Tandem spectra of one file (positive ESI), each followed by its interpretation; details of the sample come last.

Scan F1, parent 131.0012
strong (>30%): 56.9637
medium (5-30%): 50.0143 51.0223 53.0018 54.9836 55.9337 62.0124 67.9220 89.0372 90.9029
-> Likely inorganic or metal-containing ion. RT 23 s.

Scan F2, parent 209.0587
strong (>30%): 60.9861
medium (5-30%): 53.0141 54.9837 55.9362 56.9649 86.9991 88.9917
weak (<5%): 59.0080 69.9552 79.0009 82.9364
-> Ranked ion formulas (unconfirmed): C6H13N2O4S+ (50% of fragment height). Low-mass fragments fit 53.0141 C2HN2+. RT 28 s.

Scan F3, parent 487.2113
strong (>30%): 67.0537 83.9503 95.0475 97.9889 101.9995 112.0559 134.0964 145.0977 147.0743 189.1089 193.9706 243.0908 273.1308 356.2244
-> Low-mass fragments fit 134.0964 C9H12N+. RT 100 s.

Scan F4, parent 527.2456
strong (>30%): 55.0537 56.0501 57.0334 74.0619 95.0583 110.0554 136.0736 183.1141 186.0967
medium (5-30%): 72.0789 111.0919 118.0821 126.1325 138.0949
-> Low-mass fragments fit 57.0334 C3H5O+, 56.0501 C3H6N+, 55.0537 C4H7+. RT 103 s.

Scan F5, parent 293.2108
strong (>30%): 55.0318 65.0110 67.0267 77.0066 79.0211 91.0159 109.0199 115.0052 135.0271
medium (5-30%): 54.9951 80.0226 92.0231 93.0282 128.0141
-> The ion is C18H29O3+. A better scan would help confirm this. Much of the strong signal is not assigned to this ion. RT 136 s.

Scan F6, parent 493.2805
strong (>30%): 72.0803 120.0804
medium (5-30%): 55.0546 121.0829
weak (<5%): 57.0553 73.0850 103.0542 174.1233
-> Low-mass fragments fit 72.0803 C4H10N+, 55.0546 C4H7+. RT 136 s.

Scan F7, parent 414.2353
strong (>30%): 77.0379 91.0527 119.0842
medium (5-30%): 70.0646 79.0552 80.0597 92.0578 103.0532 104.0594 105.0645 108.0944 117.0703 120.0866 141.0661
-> Low-mass fragments fit 117.0703 C9H9+, 105.0645 C3H9N2O2+, 79.0552 C6H7+. RT 138 s.

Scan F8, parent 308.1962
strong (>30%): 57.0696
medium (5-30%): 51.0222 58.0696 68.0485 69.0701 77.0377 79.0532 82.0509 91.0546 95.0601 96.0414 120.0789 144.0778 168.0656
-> Ion formula probably C16H26N3O3+. RT 140 s.

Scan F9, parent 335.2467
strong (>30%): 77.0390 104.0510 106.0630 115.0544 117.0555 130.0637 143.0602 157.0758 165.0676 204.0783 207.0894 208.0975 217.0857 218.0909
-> C23H31N2+; most likely C23H30N2 as [M+H]+. No structure assigned. RT 142 s.

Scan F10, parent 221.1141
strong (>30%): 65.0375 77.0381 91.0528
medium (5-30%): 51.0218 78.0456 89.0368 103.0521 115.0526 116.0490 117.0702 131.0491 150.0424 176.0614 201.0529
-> C13H17O3+; most likely C13H16O3 as [M+H]+. No structure assigned. A better scan would help confirm this. RT 150 s.

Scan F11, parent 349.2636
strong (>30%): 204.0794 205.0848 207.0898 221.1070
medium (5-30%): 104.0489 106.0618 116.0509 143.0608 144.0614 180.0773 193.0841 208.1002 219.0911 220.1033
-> C24H33N2+; most likely C24H32N2 as [M+H]+. No structure assigned. Much of the strong signal is not assigned to this ion. RT 151 s.

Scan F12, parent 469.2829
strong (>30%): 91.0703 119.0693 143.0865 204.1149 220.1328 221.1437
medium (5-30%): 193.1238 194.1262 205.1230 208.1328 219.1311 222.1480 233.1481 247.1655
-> Low-mass fragments fit 119.0693 C5H11O3+. RT 154 s.

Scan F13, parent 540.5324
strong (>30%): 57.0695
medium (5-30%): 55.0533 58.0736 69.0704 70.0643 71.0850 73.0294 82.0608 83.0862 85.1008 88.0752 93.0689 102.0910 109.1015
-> Ranked ion formulas (unconfirmed): C34H70NO3+ (78% of fragment height). The first would be C34H69NO3 as [M+H]+. Low-mass fragments fit 88.0752 C4H10NO+, 70.0643 C4H8N+, 57.0695 C4H9+. RT 158 s.

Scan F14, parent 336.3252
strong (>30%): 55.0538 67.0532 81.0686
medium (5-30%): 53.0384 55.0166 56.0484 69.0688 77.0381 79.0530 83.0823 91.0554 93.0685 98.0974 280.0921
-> A weak lead: FA 22:2 amide, C22H41NO, [M+H]+. RT 175 s.

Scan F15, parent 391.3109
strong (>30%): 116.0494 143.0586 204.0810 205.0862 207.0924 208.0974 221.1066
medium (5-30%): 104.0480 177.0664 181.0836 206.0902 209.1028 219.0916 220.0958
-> Ion formula probably C27H39N2+. RT 175 s.

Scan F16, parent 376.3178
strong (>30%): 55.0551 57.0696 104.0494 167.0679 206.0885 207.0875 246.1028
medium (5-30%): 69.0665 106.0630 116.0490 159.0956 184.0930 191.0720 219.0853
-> Low-mass fragments fit 104.0494 C7H6N+, 57.0696 C4H9+, 55.0551 C4H7+. RT 176 s.

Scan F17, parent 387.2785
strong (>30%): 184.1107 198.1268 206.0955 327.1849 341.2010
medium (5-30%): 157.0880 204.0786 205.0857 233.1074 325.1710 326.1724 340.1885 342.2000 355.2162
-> Ion formula probably C27H35N2+. Much of the strong signal is not assigned to this ion. RT 181 s.

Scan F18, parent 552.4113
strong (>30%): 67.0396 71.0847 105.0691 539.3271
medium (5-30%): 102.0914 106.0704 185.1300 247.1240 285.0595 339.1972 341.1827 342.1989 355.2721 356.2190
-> Low-mass fragments fit 71.0847 C5H11+. RT 182 s.

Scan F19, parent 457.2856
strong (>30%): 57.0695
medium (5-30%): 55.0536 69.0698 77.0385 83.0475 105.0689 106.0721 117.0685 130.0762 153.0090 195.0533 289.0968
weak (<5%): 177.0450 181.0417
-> C28H42O3P+; most likely C28H41O3P as [M+H]+. No structure assigned. Likely class: Benzene and substituted derivatives. RT 183 s.

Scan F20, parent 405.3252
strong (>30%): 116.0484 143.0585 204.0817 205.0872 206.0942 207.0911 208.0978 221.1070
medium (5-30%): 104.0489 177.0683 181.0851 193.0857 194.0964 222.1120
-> C28H41N2+; most likely C28H40N2 as [M+H]+. No structure assigned. RT 192 s.

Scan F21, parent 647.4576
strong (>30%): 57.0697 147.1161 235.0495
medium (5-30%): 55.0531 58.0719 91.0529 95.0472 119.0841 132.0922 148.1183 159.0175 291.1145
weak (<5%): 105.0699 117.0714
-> [M+H]+ of C42H63O3P; best candidate, uncertain: Irgafos 168, CC(C)(C)c1ccc(OP(Oc2ccc(C(C)(C)C)cc2C(C)(C)C)Oc2ccc(C(C)(C)C)cc2C(C)(C)C)c(C(C)(C)C)c1. Likely class: Benzene and substituted derivatives. RT 194 s.
Candidates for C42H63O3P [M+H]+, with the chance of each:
  Irgafos 168, CC(C)(C)c1ccc(OP(Oc2ccc(C(C)(C)C)cc2C(C)(C)C)Oc2ccc(C(C)(C)C)cc2C(C)(C)C)c(C(C)(C)C)c1 0.54
  none of these 0.46

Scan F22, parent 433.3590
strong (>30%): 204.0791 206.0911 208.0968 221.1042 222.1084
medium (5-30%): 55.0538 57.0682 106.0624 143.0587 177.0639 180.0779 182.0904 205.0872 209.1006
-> Low-mass fragments fit 57.0682 C4H9+, 55.0538 C4H7+. RT 212 s.

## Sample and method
Organism: Antarctic bacteria
Mass spectrometer: Agilent QTOF
Preparation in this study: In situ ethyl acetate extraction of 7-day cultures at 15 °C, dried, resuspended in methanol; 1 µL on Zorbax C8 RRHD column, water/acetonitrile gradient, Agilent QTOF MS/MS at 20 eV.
Medium: CGA
Treatment: lipopolysaccharide (LPS)
Title: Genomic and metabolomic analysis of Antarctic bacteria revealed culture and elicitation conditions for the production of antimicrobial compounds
Tags: Metabolome, Antarctic, Bacteria
